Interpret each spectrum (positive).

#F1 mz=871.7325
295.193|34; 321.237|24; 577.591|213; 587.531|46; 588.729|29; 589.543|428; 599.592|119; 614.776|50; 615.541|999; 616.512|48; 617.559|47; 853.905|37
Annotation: Ion formula probably C53H100NaO7+. A better scan would help confirm this. Retention time: 3940 s.

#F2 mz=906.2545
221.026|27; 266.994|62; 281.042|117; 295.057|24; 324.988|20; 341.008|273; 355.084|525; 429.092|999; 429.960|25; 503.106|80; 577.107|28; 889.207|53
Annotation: Reads as siloxane background ion. A better scan would help confirm this. Retention time: 3924 s.

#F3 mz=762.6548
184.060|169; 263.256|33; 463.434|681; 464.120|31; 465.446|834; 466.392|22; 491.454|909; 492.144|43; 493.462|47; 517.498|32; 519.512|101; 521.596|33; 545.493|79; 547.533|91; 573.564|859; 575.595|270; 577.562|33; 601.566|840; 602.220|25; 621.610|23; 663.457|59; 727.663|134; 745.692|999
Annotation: Composition C47H88NO6+; not identified further. A better scan would help confirm this. Retention time: 3913 s.

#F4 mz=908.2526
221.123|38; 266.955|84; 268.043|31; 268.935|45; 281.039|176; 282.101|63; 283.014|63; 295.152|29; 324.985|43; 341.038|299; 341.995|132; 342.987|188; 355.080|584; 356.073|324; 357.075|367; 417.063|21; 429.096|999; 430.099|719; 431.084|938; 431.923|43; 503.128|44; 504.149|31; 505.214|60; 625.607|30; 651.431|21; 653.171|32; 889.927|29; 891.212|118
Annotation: Reads as siloxane background ion. A better scan would help confirm this. Retention time: 3912 s.

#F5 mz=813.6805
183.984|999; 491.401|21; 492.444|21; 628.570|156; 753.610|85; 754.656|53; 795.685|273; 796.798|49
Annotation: Ion formula probably C47H94N2O6P+. Some main peaks are unassigned, so the spectrum may be mixed. Retention time: 3909 s.

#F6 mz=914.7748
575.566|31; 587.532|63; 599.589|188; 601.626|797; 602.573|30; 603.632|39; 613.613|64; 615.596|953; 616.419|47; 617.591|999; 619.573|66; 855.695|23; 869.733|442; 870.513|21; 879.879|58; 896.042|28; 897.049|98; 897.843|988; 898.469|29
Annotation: Composition C57H104NO7+; not identified further. A better scan would help confirm this. Retention time: 3916 s.

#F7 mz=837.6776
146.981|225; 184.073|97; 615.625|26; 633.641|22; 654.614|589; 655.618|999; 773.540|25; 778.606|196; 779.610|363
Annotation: Composition C47H95N2NaO6P+; not identified further. Retention time: 3947 s.
Peak assignments: 778.606: C44H86NNaO6P+ (C3H9N lost); 146.981: C2H5NaO4P+

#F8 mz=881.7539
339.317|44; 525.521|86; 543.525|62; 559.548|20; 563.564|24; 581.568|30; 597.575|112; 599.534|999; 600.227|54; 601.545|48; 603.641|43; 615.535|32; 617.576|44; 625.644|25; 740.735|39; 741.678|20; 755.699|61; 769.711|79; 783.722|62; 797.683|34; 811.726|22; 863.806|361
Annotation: Ion formula probably C57H101O6+. Retention time: 3921 s.

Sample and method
Organism or sample type: Mus musculus
MS platform: LTQ Orbitrap Velos Pro
Study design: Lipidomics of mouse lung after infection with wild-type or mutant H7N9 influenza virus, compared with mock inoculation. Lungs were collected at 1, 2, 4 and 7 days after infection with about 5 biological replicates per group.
Material: lung
Method: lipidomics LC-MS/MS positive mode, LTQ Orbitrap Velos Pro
Time: 2 days
Data set: Mouse lung lipidomics response to a wild type infectious clone of H7N9 Influenza virus and mutants
